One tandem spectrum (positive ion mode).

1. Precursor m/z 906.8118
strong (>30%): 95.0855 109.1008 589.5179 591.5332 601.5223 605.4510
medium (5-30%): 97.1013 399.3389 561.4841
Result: Fragment formulas: 591.5332 C38H71O4+, 589.5179 C38H69O4+. Ion C56H108NO7+, likely [M+NH4]+ of C56H104O7; structure open. Class: Glycerolipids. It comes off at 1190 s. CE 30.

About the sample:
Organism or sample type: Caenorhabditis elegans
Acquired on: Thermo Orbitrap ID-X Tribrid
Material: whole worms (day 1 adults)
Time: day 1 adult
Genotype: wild type
Method: positive mode lipidomics, C18
Medium: NGM plates with OP50, 51 mM NaCl
Sample: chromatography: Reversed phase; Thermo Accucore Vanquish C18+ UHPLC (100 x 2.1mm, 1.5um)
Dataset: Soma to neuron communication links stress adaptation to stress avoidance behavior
